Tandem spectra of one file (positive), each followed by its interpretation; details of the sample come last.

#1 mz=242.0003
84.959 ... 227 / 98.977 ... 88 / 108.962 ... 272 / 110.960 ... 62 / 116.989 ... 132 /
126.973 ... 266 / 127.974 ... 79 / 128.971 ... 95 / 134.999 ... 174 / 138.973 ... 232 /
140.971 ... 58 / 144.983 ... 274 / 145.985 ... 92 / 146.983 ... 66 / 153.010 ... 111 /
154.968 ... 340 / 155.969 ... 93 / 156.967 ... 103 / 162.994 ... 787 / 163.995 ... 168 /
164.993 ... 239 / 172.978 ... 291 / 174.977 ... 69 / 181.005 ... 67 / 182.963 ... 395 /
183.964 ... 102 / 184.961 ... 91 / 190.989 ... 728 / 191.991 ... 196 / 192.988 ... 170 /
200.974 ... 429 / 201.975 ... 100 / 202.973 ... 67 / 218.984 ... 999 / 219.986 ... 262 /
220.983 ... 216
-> Reads as inorganic or metal-containing ion. (p = 0.80). Retention 0.5 min.

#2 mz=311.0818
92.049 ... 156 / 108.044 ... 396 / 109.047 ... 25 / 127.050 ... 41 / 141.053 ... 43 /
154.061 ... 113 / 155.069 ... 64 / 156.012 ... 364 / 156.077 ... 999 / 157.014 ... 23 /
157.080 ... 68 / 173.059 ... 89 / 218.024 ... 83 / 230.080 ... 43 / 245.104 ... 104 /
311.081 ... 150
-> Main product ions: 156.077 C6H10N3O2+, 156.012 C6H6NO2S+, 108.044 C6H6NO+. [M+H]+ of C12H14N4O4S, probably Sulfadimethoxine, COc1cc(NS(=O)(=O)c2ccc(N)cc2)nc(OC)n1. Likely class: Benzene and substituted derivatives. (p = 0.79). Retention 4.8 min.
Possible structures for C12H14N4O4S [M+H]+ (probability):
  Sulfadimethoxine, COc1cc(NS(=O)(=O)c2ccc(N)cc2)nc(OC)n1: 0.79
  sulphamoprine, COc1cc(OC)nc(NS(=O)(=O)c2ccc(N)cc2)n1: 0.09
  Sulfadoxine, COc1ncnc(NS(=O)(=O)c2ccc(N)cc2)c1OC: 0.05
  something else: 0.07

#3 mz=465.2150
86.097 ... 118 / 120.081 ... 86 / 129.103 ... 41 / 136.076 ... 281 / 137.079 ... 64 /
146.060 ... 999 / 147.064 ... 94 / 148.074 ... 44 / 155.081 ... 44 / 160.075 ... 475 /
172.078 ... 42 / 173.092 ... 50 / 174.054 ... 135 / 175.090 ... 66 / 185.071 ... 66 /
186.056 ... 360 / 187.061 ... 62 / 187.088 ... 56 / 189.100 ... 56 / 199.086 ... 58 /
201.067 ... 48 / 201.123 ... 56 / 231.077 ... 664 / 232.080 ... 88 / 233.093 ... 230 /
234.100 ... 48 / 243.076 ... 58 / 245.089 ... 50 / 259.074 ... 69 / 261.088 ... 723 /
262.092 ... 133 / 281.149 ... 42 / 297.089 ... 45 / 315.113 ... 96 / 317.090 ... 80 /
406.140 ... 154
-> Losses from the precursor: C3H9N to 406.140. Low-mass fragments fit 120.081 C8H10N+, 86.097 C5H12N+. Retention 3.9 min.

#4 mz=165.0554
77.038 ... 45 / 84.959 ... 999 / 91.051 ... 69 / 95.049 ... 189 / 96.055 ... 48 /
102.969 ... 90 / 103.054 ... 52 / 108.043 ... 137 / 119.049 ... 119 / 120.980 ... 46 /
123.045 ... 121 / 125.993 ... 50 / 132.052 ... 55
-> Losses from the precursor: C2H2O to 123.045, CH2O2 to 119.049. Tentative composition C9H9O3+. This scan alone may not settle the call. Much of the strong signal is not assigned to this ion. Retention 0.8 min.

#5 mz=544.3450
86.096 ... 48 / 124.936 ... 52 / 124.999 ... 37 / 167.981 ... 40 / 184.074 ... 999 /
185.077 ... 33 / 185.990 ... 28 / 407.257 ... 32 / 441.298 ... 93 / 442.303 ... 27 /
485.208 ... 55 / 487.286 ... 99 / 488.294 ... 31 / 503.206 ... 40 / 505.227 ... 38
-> A weak lead: LPC 20:4, C28H50NO7P, [M+H]+. (p = 0.51). Retention 6.3 min.

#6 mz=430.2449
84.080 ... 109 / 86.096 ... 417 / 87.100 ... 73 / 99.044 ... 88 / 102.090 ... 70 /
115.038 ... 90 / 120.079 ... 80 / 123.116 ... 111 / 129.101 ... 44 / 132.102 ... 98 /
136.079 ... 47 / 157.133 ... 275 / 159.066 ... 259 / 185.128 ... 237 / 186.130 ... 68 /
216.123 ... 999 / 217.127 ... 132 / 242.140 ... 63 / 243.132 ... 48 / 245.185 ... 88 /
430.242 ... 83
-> Tentative composition C21H36NO8+. (p = 0.58). Retention 4.2 min.
Possible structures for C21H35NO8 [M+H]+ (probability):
  CC1(C)CC(OC(=O)CCCC(=O)O)CC(C)(C)N1CCOC(=O)CCCC(=O)O (in silico): 0.14
  something else: 0.86

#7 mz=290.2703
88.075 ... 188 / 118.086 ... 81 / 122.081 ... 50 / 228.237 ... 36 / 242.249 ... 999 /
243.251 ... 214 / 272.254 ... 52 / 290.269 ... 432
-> Assigned ions: 242.249 C15H32NO+, 88.075 C4H10NO+. C16H36NO3+; most likely C16H35NO3 as [M+H]+. No structure assigned. Likely class: Organonitrogen compounds. (p = 0.81). Retention 5.4 min.
Possible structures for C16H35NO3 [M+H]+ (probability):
  N,N-bis(2-hydroxyethyl)dodecan-1-amine oxide, CCCCCCCCCCCC[N+]([O-])(CCO)CCO: 0.46
  something else: 0.54

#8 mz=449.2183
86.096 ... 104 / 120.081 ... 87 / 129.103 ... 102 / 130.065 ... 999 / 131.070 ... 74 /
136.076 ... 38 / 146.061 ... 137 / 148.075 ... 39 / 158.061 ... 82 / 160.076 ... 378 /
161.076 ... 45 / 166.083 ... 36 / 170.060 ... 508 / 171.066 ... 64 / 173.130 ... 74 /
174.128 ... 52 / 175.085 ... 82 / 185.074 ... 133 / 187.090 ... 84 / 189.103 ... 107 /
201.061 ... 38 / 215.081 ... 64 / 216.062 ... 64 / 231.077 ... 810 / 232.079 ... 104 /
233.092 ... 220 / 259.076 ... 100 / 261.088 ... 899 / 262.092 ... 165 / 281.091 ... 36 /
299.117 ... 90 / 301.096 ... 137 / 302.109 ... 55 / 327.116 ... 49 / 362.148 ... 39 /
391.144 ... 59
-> Fragment formulas: 261.088 C13H13N2O4+, 231.077 C12H11N2O3+, 170.060 C11H8NO+, 130.065 C9H8N+. Tentative composition C25H29N4O4+. (p = 0.58). Retention 4.1 min.
Possible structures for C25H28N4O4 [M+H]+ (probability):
  C[N+](C)(C)C(Cc1c[nH]c2c(O)cccc12)C(=O)NC(Cc1c[nH]c2ccccc12)C(=O)[O-]: 0.17
  C[N+](C)(C)C(Cc1c[nH]c2c(O)cccc12)C(=O)NC(Cc1cc2ccccc2[nH]1)C(=O)[O-]: 0.06
  something else: 0.77

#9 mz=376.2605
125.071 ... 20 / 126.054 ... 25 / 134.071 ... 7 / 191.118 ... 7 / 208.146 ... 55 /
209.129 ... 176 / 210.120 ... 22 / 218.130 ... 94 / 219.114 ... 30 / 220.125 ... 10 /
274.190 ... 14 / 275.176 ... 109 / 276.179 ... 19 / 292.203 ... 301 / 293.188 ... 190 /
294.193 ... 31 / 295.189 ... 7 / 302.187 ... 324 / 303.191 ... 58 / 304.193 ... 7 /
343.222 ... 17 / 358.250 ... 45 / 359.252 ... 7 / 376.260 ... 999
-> Losses from the precursor: H2O to 358.250. Fragment formulas: 302.187 C17H24N3O2+, 209.129 C11H17N2O2+. [M+H]+ of C21H33N3O3, probably CC(C)(C)C(=O)Nc1cc(NC(=O)C(C)(C)C)cc(NC(=O)C(C)(C)C)c1. Likely class: Benzene and substituted derivatives. (p = 0.70). Retention 6.0 min.
Possible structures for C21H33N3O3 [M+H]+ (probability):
  CC(C)(C)C(=O)Nc1cc(NC(=O)C(C)(C)C)cc(NC(=O)C(C)(C)C)c1: 0.70
  something else: 0.30

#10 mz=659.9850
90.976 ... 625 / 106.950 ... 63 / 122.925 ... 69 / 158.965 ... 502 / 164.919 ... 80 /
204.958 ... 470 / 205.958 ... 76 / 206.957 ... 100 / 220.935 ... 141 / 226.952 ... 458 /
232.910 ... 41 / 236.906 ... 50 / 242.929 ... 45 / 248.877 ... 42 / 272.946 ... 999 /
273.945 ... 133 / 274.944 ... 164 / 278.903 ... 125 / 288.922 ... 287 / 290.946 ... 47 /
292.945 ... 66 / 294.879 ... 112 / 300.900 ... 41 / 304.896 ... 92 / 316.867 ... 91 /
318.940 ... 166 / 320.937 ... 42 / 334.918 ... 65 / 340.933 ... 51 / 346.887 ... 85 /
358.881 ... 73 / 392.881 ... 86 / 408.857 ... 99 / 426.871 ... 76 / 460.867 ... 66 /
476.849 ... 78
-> Reads as inorganic or metal-containing ion. (p = 0.80). Retention 0.5 min.

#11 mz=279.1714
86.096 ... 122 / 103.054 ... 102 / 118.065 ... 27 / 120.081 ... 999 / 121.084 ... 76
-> Fragments: 120.081 C8H10N+, 103.054 C8H7+, 86.096 C5H12N+. [M+H]+ of C15H22N2O3; a weak lead is H-Phe-Leu-OH, CC(C)CC(NC(=O)C(N)Cc1ccccc1)C(=O)O or something close to it. Likely class: Carboxylic acids and derivatives. (p = 0.55). Retention 3.9 min.

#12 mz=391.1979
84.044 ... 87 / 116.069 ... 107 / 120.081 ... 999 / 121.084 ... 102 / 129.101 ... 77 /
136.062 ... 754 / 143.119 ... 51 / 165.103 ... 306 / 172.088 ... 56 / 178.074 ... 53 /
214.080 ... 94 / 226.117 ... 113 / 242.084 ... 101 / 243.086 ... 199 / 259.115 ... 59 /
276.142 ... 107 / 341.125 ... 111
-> Low-mass fragments fit 143.119 C7H15N2O+, 120.081 C8H10N+, 84.044 C4H6NO+. Commonly read as 120.081 (phenylalanine immonium), though other structures fit. Tentative formulas, best first: C19H27N4O5+ (score 0.15, explains 95%). Retention 3.4 min.

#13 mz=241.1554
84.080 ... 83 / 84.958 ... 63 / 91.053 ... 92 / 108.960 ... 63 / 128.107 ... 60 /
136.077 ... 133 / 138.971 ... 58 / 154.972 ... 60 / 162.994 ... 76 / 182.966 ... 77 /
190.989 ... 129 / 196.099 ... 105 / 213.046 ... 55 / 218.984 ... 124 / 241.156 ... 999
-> The ion is C12H21N2O3+. This scan alone may not settle the call. Retention 0.9 min.

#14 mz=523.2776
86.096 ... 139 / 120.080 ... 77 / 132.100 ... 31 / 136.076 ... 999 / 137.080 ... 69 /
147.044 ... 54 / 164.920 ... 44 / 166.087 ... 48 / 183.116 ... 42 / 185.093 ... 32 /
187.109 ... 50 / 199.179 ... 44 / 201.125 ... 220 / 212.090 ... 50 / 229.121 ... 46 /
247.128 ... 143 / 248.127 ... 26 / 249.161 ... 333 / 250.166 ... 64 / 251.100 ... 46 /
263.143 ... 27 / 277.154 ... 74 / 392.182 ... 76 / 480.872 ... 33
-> Assigned ions: 249.161 C14H21N2O2+, 247.128 C10H19N2O5+, 201.125 C9H17N2O3+, 136.076 C8H10NO+. C25H39N4O8+; most likely C25H38N4O8 as [M+H]+. No structure assigned. Likely class: Polypeptides. (p = 0.87). Retention 4.1 min.

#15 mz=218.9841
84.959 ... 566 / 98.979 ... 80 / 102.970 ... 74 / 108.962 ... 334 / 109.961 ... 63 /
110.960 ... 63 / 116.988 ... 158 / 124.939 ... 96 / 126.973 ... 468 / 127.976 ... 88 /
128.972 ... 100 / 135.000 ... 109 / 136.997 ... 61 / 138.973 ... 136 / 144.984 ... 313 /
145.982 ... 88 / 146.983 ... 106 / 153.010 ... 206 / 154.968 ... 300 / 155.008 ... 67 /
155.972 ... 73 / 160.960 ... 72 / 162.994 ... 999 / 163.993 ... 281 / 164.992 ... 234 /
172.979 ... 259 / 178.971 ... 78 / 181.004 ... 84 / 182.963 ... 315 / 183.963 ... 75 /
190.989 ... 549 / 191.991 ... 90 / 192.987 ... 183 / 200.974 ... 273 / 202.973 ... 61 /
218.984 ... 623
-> Reads as inorganic or metal-containing ion. (p = 0.80). Retention 0.5 min.

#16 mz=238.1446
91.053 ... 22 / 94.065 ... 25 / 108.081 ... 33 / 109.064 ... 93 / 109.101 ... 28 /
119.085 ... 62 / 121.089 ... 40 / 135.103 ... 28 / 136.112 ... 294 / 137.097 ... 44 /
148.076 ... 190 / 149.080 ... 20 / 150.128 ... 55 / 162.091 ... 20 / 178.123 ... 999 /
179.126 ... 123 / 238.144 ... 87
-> Losses from the precursor: C2H4O2 to 178.123. C13H20NO3+; most likely C13H19NO3 as [M+H]+. No structure assigned. (p = 0.86). Retention 5.6 min.

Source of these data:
Organism or sample type: Kyphosus vaigiensis
Instrument: maXis
Preparation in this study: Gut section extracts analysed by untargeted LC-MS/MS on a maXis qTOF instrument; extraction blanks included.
Sample: setting: wild-caught; material: stomach; treatment: wild diet
Title: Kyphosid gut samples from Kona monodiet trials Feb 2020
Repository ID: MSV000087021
